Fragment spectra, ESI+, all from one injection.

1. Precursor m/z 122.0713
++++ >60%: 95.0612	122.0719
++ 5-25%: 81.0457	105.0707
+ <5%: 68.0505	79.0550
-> By mass alone: 95.0612 C5H7N2+, 81.0457 C4H5N2+. RT = 7.6 min

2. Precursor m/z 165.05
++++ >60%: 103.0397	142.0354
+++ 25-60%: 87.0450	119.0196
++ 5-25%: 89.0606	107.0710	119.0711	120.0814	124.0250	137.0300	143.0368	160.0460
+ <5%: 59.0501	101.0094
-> By mass alone: 87.0450 C4H7O2+. RT = 7.6 min

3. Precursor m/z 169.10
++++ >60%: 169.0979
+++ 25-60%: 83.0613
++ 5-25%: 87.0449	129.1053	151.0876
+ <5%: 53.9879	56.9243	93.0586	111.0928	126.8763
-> By mass alone: 151.0876 C8H11N2O+, 111.0928 C6H11N2+, 87.0449 C4H7O2+, 83.0613 C4H7N2+. RT = 7.6 min

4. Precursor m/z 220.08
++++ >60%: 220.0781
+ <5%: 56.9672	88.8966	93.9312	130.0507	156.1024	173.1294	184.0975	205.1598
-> Not annotated. RT = 7.6 min

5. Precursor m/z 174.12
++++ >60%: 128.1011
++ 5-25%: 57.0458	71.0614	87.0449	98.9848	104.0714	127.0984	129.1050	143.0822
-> Unassigned. RT = 7.7 min

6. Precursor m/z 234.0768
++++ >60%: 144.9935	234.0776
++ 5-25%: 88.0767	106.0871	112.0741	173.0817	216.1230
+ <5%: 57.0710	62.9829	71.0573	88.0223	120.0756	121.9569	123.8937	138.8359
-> Not annotated. RT = 7.7 min

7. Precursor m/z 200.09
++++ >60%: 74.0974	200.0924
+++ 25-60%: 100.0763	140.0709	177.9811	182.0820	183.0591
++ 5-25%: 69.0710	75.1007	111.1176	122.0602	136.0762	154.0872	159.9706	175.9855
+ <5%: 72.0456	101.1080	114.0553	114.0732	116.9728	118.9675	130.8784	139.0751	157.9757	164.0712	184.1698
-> By mass alone: 100.0763 C5H10NO+, 74.0974 C4H12N+. RT = 7.7 min

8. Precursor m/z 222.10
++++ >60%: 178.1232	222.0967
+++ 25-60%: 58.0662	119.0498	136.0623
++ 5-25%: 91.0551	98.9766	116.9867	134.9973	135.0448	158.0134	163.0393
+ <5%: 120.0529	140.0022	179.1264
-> By mass alone: 136.0623 C5H6N5+, 91.0551 C7H7+. RT = 7.7 min

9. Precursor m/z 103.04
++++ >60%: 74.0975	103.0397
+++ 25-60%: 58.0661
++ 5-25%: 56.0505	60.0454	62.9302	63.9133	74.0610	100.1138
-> Not annotated. RT = 7.7 min

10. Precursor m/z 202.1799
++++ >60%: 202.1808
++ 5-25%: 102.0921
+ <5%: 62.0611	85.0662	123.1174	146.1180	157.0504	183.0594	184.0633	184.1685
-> By mass alone: 102.0921 C5H12NO+, 62.0611 C2H8NO+. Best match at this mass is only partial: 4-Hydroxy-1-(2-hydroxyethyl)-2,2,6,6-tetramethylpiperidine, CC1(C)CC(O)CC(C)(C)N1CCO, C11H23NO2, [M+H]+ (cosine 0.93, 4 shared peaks). RT = 7.7 min

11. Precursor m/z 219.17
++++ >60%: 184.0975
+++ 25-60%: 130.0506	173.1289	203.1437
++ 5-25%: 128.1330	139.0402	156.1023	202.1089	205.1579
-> Unassigned. RT = 7.7 min

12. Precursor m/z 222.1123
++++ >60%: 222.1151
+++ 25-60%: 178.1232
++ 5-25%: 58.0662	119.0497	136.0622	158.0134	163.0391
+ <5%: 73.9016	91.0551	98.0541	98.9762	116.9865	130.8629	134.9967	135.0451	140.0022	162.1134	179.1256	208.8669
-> Unassigned. RT = 7.7 min

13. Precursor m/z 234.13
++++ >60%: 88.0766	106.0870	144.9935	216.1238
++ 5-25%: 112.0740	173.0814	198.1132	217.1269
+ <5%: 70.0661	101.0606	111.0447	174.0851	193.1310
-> By mass alone: 106.0870 C4H12NO2+. RT = 7.7 min

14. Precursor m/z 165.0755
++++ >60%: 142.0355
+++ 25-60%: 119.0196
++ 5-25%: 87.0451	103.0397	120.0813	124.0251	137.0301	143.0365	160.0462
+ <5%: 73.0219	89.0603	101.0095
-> By mass alone: 103.0397 C4H7O3+, 87.0451 C4H7O2+. RT = 7.8 min

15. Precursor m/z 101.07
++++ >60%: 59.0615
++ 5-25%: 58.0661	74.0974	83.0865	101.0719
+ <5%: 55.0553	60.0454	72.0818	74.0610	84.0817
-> By mass alone: 58.0661 C3H8N+. RT = 7.8 min

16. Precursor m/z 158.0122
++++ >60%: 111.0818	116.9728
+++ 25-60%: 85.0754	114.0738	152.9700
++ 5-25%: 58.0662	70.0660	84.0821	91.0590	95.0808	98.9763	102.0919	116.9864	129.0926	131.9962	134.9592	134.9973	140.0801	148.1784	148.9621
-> Likely inorganic or metal-containing ion. This scan alone may not settle the call. RT = 7.8 min

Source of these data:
Organism: Sphingomonas_sp
Instrument: Q Exactive
Preparation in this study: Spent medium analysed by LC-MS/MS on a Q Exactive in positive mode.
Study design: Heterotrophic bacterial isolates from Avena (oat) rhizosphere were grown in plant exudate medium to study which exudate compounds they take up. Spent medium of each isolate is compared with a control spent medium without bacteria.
Run details: treatment: bacterial isolate incubation in plant exudates; material: spent medium; strain: URHD0057; method: Q Exactive, positive mode, LC-MS/MS
Project: Avena isolates exudates uptake
Tags: Avena, isolates, exudates, uptake
Repository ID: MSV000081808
